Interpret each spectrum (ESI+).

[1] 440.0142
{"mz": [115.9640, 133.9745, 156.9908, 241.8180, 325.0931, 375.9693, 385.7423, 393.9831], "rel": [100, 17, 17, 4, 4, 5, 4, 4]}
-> Likely inorganic or metal-containing ion. Confidence 0.80. It comes off at 10.8 min.

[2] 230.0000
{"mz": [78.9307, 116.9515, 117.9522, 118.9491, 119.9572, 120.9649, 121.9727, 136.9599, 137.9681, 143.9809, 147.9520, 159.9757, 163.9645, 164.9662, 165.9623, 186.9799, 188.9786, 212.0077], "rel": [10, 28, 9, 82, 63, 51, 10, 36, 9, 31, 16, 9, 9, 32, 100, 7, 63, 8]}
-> Likely inorganic or metal-containing ion. Confidence 0.80. It comes off at 10.9 min.

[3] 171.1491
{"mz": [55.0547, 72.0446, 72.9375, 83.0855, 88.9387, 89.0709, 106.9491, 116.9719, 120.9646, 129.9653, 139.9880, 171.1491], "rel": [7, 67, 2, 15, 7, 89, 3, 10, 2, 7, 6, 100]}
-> [M+H]+ of C9H18N2O; best candidate, uncertain: 3-Cyclohexyl-1,1-dimethylurea, CN(C)C(=O)NC1CCCCC1. Confidence 0.52. It comes off at 10.9 min.
Peaks:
55.0547 C4H7+
72.0446 C3H6NO+ (C6H13N lost)
83.0855 C6H11+ (C3H8N2O lost)
89.0709 C3H9N2O+ (C6H10 lost)
171.1491 precursor
Candidates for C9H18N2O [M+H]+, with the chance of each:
3-Cyclohexyl-1,1-dimethylurea, CN(C)C(=O)NC1CCCCC1: 52%
none of these: 48%

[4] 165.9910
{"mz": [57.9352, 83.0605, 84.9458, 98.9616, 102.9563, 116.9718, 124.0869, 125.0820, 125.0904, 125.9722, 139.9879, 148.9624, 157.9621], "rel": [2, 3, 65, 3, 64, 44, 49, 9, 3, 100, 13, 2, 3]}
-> Likely inorganic or metal-containing ion. Confidence 0.80. It comes off at 10.9 min.

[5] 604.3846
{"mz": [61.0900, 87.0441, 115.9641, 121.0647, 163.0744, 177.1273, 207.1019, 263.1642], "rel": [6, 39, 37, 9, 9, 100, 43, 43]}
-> Likely Cc1cc(CCC(=O)OCCOCCOCCOC(=O)CCc2cc(C)c(O)c(C(C)(C)C)c2)cc(C(C)(C)C)c1O (C34H50O8, [M+NH4]+). Class: Benzene and substituted derivatives. Confidence 0.83. It comes off at 10.9 min.
Peaks:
87.0441 C4H7O2+
121.0647 C8H9O+
163.0744 C10H11O2+
177.1273 C12H17O+ from *Cc1cc(C)c(O)c(C(C)(C)C)c1
207.1019 C12H15O3+
263.1642 C16H23O3+ from *CCOC(=O)CCc1cc(C)c(O)c(C(C)(C)C)c1
Candidates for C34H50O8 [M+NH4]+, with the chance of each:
Cc1cc(CCC(=O)OCCOCCOCCOC(=O)CCc2cc(C)c(O)c(C(C)(C)C)c2)cc(C(C)(C)C)c1O: 83%
none of these: 17%

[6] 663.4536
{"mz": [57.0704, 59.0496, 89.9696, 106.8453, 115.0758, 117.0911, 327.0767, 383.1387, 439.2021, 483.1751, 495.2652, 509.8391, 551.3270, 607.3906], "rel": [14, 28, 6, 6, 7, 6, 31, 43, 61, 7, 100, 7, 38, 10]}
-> Small ions: 117.0911 C6H13O2+, 115.0758 C6H11O2+, 59.0496 C3H7O+, 57.0704 C4H9+. It comes off at 10.9 min.

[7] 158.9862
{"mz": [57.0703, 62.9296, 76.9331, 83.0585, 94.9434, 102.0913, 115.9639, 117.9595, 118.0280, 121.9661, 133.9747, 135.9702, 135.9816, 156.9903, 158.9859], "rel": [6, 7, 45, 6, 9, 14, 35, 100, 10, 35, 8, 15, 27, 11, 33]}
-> Likely inorganic or metal-containing ion. Confidence 0.80. It comes off at 11.0 min.

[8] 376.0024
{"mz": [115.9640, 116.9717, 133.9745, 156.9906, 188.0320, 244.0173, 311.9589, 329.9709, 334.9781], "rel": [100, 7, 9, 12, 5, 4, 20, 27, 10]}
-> Likely inorganic or metal-containing ion. Confidence 0.80. It comes off at 11.0 min.

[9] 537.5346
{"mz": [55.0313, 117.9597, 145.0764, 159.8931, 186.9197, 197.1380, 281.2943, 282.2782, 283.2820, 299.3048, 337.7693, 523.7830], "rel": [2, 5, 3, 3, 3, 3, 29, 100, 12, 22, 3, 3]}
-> Tentatively N-[2-(hexadecanoylamino)ethyl]hexadecanamide, CCCCCCCCCCCCCCCC(=O)NCCNC(=O)CCCCCCCCCCCCCCC or a related isomer (C34H68N2O2, [M+H]+). Class: Fatty Acyls. Confidence 0.67. It comes off at 11.0 min.
Peaks:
281.2943 C18H37N2+
282.2782 C18H36NO+
299.3048 C18H39N2O+
Candidates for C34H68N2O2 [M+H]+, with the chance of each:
N-[2-(hexadecanoylamino)ethyl]hexadecanamide, CCCCCCCCCCCCCCCC(=O)NCCNC(=O)CCCCCCCCCCCCCCC: 67%
none of these: 33%

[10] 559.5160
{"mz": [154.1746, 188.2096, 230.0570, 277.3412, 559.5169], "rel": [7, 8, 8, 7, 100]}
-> The ion is C34H68N2NaO2+. This ion alone may not settle the call. It comes off at 11.0 min.

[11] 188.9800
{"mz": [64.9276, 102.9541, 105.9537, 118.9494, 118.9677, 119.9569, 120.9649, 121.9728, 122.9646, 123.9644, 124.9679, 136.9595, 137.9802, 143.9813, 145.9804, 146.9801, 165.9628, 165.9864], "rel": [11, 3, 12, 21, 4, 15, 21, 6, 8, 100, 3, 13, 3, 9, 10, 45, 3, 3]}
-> Likely inorganic or metal-containing ion. Confidence 0.80. It comes off at 11.0 min.

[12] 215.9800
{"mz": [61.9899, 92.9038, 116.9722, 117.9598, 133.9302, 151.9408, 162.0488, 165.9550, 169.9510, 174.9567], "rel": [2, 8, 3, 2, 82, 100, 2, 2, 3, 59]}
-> Likely inorganic or metal-containing ion. Confidence 0.80. It comes off at 11.0 min.

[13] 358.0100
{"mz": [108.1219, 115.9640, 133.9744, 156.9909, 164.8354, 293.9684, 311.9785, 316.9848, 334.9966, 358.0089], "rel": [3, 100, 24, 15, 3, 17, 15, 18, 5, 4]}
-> Likely inorganic or metal-containing ion. Confidence 0.80. It comes off at 11.0 min.

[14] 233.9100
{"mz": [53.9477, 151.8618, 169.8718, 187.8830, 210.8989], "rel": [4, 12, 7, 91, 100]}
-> Likely inorganic or metal-containing ion. Confidence 0.80. It comes off at 11.1 min.

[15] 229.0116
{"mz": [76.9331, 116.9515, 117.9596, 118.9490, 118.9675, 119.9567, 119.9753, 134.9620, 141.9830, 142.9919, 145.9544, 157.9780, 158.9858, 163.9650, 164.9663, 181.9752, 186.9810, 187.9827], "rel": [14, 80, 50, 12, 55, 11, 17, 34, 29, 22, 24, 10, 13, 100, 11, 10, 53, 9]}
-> Likely inorganic or metal-containing ion. Confidence 0.80. It comes off at 11.1 min.

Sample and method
Organism: Mus musculus
Mass spectrometer: Q Exactive
Study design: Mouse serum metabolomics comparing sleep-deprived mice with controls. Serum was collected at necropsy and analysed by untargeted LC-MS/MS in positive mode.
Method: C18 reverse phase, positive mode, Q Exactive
Material: serum
Extract: methanol-water (4:1)
Treatment: sleep deprivation
Strain: C57BL/6N
Data set: ONR Primary - plasma
Tags: sleep, GNPS, plasma, metabolomics
